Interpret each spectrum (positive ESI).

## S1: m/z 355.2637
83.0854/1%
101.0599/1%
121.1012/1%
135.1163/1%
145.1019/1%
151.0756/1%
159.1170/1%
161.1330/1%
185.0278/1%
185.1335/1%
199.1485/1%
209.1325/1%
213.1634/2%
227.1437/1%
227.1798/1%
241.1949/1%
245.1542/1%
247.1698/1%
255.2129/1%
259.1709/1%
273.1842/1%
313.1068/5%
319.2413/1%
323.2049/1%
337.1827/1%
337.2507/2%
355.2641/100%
Best ion formula, uncertain: C24H35O2+. This scan alone may not settle the call. Retention time: 7.7 min.

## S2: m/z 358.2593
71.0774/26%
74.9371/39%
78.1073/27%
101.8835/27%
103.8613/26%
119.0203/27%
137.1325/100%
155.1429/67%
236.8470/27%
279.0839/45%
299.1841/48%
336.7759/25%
Best ion formula, uncertain: C19H36NO5+. Retention time: 7.4 min.
Assigned peaks: m/z 137.1325 C10H17+ | m/z 155.1429 C10H19O+ | m/z 299.1841 C16H27O5+

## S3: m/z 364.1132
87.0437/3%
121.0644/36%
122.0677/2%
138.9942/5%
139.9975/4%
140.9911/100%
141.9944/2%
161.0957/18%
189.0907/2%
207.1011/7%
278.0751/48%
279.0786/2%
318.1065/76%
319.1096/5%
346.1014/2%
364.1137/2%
Best ion formula, uncertain: C19H21ClNO4+. What was isolated is the M+2 isotope of that ion. Retention time: 7.6 min.

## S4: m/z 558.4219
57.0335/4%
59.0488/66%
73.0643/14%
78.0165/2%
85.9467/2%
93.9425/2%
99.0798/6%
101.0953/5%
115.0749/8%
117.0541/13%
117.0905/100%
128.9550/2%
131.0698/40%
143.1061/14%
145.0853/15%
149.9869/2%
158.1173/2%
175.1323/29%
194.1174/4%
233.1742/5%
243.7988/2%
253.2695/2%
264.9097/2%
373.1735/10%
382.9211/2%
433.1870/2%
[M+NH4]+ of C27H56O10, probably PPG (9), CC(O)COC(C)COC(C)COC(C)COC(C)COC(C)COC(C)COC(C)COC(C)CO. Retention time: 7.7 min.
Candidates for C27H56O10 [M+NH4]+, with the chance of each: PPG (9), CC(O)COC(C)COC(C)COC(C)COC(C)COC(C)COC(C)COC(C)COC(C)CO 0.88 | something else 0.12
Assigned peaks: m/z 59.0488 C3H7O+ | m/z 73.0643 C4H9O+ | m/z 99.0798 C6H11O+ | m/z 101.0953 C6H13O+ | m/z 115.0749 C6H11O2+ | m/z 117.0541 C5H9O3+ | m/z 117.0905 C6H13O2+ | m/z 131.0698 C6H11O3+ | m/z 143.1061 C8H15O2+ | m/z 145.0853 C7H13O3+ | m/z 175.1323 C9H19O3+ | m/z 233.1742 C12H25O4+

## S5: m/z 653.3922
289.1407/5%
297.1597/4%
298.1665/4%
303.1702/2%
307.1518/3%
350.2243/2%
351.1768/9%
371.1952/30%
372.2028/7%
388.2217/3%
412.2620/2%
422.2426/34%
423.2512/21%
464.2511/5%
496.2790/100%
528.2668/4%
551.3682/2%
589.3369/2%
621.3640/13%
Best ion formula, uncertain: C36H53N4O7+. Retention time: 7.7 min.
Assigned peaks: m/z 371.1952 C21H27N2O4+ | m/z 422.2426 C25H32N3O3+ | m/z 423.2512 C27H35O4+ | m/z 496.2790 C28H38N3O5+ | m/z 621.3640 C35H49N4O6+

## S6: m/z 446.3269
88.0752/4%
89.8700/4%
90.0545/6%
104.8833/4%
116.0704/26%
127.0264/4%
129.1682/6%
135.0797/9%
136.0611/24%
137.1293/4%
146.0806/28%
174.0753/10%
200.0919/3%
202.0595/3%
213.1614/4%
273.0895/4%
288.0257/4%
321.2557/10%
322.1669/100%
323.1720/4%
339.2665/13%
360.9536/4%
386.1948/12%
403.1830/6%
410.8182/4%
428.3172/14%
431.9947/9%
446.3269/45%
Best ion formula, uncertain: C27H44NO4+. Retention time: 8.1 min.

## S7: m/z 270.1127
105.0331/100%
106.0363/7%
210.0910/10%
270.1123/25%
C16H16NO3+; most likely C16H15NO3 as [M+H]+. No structure assigned. Class: Organooxygen compounds. Retention time: 8.1 min.
Candidates for C16H15NO3 [M+H]+, with the chance of each: methyl 5-benzoyl-2,3-dihydro-1H-pyrrolizine-1-carboxylate, COC(=O)C1CCn2c(C(=O)c3ccccc3)ccc21 0.18 | methyl 1-benzoyl-2,3-dihydropyrrolizine-1-carboxylate, COC(=O)C1(C(=O)c2ccccc2)CCn2cccc21 0.03 | something else 0.79
Assigned peaks: m/z 105.0331 C7H5O+ | m/z 210.0910 C14H12NO+ | m/z 270.1123 C16H16NO3+ (precursor)

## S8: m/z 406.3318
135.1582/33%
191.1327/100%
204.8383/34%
Best ion formula, uncertain: C25H44NO3+. Retention time: 8.0 min.

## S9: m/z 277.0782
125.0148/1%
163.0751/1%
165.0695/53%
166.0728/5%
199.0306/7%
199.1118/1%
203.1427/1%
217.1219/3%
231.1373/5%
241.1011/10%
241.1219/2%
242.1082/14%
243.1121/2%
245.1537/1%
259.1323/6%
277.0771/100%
Tentatively (2-Chlorophenyl)diphenylmethanol, OC(c1ccccc1)(c1ccccc1)c1ccccc1Cl (C19H15ClO, [M+H-H2O]+). Retention time: 7.9 min.
Candidates, with the chance of each: (2-Chlorophenyl)diphenylmethanol, OC(c1ccccc1)(c1ccccc1)c1ccccc1Cl as [M+H-H2O]+ 0.67 | (4-chlorophenyl)-diphenylmethanol, OC(c1ccccc1)(c1ccccc1)c1ccc(Cl)cc1 as [M+H-H2O]+ 0.07 | 9-(2-chlorophenyl)-9H-fluorene, Clc1ccccc1C1c2ccccc2-c2ccccc21 as [M+H]+ 0.07 | something else 0.19
Assigned peaks: m/z 165.0695 C13H9+ | m/z 199.0306 C13H8Cl+ | m/z 241.1011 C19H13+ | m/z 242.1082 C19H14+• | m/z 277.0771 C19H14Cl+ (precursor)

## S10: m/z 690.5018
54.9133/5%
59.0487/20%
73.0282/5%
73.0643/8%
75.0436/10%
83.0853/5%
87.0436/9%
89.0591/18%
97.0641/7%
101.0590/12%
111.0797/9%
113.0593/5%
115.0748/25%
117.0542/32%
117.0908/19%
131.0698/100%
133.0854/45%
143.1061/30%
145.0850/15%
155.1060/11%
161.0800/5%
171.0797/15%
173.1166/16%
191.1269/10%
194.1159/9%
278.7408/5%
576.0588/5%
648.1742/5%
C33H72NO13+; most likely C33H68O13 as [M+NH4]+. No structure assigned. This scan alone may not settle the call. Retention time: 7.6 min.
Assigned peaks: m/z 59.0487 C3H7O+ | m/z 73.0282 C3H5O2+ | m/z 73.0643 C4H9O+ | m/z 75.0436 C3H7O2+ | m/z 83.0853 C6H11+ | m/z 87.0436 C4H7O2+ | m/z 89.0591 C4H9O2+ | m/z 97.0641 C6H9O+ | m/z 101.0590 C5H9O2+ | m/z 111.0797 C7H11O+ | m/z 113.0593 C6H9O2+ | m/z 115.0748 C6H11O2+ | m/z 117.0542 C5H9O3+ | m/z 117.0908 C6H13O2+ | m/z 131.0698 C6H11O3+ | m/z 133.0854 C6H13O3+ | m/z 143.1061 C8H15O2+ | m/z 145.0850 C7H13O3+ | m/z 155.1060 C9H15O2+ | m/z 161.0800 C7H13O4+ | m/z 171.0797 C12H11O+ | m/z 173.1166 C9H17O3+ | m/z 191.1269 C9H19O4+

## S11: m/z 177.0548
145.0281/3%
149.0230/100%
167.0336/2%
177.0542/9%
Best ion formula, uncertain: C10H9O3+. Retention time: 7.8 min.
Assigned peaks: m/z 149.0230 C8H5O3+ | m/z 177.0542 C10H9O3+ (precursor)

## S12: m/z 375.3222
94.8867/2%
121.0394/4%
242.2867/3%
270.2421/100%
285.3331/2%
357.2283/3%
Best ion formula, uncertain: C20H43N2O4+. Retention time: 8.0 min.
Assigned peaks: m/z 270.2421 C16H32NO2+

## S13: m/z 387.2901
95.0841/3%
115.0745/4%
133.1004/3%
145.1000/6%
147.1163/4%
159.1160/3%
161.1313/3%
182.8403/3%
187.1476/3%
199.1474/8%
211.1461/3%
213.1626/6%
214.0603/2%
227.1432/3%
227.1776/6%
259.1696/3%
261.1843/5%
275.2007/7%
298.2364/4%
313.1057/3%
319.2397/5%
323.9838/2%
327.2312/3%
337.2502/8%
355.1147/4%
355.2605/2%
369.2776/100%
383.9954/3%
[M+H-2H2O]+ of C25H42O5; probably Cholic Acid, Methyl Ester, COC(=O)CCC(C)C1CCC2C3C(O)CC4CC(O)CCC4(C)C3CC(O)C12C or a near isomer. Retention time: 7.9 min.
Candidates for C25H42O5 [M+H-2H2O]+, with the chance of each: Cholic Acid, Methyl Ester, COC(=O)CCC(C)C1CCC2C3C(O)CC4CC(O)CCC4(C)C3CC(O)C12C 0.35 | something else 0.65
Assigned peaks: m/z 115.0745 C6H11O2+ | m/z 145.1000 C11H13+ | m/z 147.1163 C11H15+ | m/z 199.1474 C15H19+ | m/z 213.1626 C16H21+ | m/z 261.1843 C17H25O2+ | m/z 369.2776 C25H37O2+

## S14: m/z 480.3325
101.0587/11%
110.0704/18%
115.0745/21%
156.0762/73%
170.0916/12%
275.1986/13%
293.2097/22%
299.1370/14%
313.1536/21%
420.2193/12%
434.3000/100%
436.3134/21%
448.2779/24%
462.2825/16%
The ion is C27H46NO6+. This scan alone may not settle the call. Retention time: 7.4 min.

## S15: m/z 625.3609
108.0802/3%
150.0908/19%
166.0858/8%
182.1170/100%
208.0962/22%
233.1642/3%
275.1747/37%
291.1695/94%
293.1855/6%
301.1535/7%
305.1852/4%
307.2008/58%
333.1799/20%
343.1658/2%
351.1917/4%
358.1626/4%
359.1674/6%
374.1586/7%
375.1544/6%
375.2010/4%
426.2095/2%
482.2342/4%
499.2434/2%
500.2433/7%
Best ion formula, uncertain: C34H49N4O7+. Retention time: 7.5 min.
Assigned peaks: m/z 150.0908 C9H12NO+ | m/z 166.0858 C9H12NO2+ | m/z 182.1170 C10H16NO2+ | m/z 208.0962 C11H14NO3+ | m/z 275.1747 C16H23N2O2+ | m/z 291.1695 C16H23N2O3+ | m/z 293.1855 C16H25N2O3+ | m/z 301.1535 C17H21N2O3+ | m/z 307.2008 C17H27N2O3+ | m/z 333.1799 C18H25N2O4+ | m/z 374.1586 C20H24NO6+ | m/z 375.1544 C19H23N2O6+

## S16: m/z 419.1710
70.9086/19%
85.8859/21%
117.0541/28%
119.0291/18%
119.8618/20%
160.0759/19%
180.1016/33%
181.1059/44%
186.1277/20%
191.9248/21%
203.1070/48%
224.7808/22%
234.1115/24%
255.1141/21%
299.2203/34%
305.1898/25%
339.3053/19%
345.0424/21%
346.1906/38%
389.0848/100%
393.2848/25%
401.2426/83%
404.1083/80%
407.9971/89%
Best ion formula, uncertain: C22H27O8+. This scan alone may not settle the call. Retention time: 7.6 min.

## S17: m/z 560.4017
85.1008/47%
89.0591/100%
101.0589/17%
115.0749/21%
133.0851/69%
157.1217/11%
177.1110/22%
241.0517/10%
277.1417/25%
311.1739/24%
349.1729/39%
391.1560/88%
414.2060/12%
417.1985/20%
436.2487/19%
C26H58NO11+; most likely C26H54O11 as [M+NH4]+. No structure assigned. This scan alone may not settle the call. Retention time: 7.5 min.
Candidates for C26H54O11 [M+NH4]+, with the chance of each: CCCCCCOCCOCCOCCOCCOCCOCCOCCOCCOCCOCCO 0.47 | something else 0.53
Assigned peaks: m/z 85.1008 C6H13+ | m/z 89.0591 C4H9O2+ | m/z 101.0589 C5H9O2+ | m/z 115.0749 C6H11O2+ | m/z 133.0851 C6H13O3+ | m/z 157.1217 C9H17O2+ | m/z 177.1110 C8H17O4+ | m/z 277.1417 C16H21O4+

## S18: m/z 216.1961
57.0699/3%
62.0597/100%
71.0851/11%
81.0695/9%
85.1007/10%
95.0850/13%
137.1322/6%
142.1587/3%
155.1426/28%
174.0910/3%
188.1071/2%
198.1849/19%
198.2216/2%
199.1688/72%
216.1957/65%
Tentatively NAE 10:0, CCCCCCCCCC(=O)NCCO (C12H25NO2, [M+H]+). Class: Organonitrogen compounds. Retention time: 7.5 min.
Candidates for C12H25NO2 [M+H]+, with the chance of each: NAE 10:0, CCCCCCCCCC(=O)NCCO 0.66 | 1-(2-hydroxyethylamino)dec-1-en-2-ol, CCCCCCCCC(O)=CNCCO 0.03 | something else 0.31
Assigned peaks: m/z 62.0597 C2H8NO+ | m/z 71.0851 C5H11+ | m/z 81.0695 C6H9+ | m/z 85.1007 C6H13+ | m/z 95.0850 C7H11+ | m/z 137.1322 C10H17+ | m/z 155.1426 C10H19O+ | m/z 198.1849 C12H24NO+ | m/z 199.1688 C12H23O2+ | m/z 216.1957 C12H26NO2+ (precursor)

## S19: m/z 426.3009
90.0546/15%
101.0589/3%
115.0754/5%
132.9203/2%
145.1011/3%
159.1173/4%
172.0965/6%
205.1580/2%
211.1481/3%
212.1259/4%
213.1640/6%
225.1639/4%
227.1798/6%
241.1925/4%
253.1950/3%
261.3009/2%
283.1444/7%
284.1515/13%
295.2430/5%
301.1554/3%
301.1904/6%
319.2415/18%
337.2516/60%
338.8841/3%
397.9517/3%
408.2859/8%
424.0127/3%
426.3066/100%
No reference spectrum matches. Tentative formulas, best first: C27H40NO3+, score 0.69. Top candidate: [M+H]+ of C27H39NO3. Under C27H40NO3+: assigned ions: 337.2516 C24H33O+, 319.2415 C24H31+, 253.1950 C19H25+, 225.1639 C17H21+, 213.1640 C16H21+, 211.1481 C16H19+, 205.1580 C14H21O+, 172.0965 C8H14NO3+, 145.1011 C11H13+, 115.0754 C6H11O2+, 101.0589 C5H9O2+, 90.0546 C3H8NO2+. Retention time: 7.4 min.

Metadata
Source given for the study: environmental samples
Acquired on: LTQ Orbitrap Elite
Study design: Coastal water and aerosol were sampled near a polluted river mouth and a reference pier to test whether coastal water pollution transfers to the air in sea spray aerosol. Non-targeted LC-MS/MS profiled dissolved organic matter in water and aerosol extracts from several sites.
This injection: setting: river water (Tijuana River); extract: PPL solid-phase extraction; material: seawater or river water; site: Tijuana River; method: LC-MS/MS positive mode, LTQ Orbitrap Elite; latitude and longitude as deposited: 32.55 N, 117.08 W
Project: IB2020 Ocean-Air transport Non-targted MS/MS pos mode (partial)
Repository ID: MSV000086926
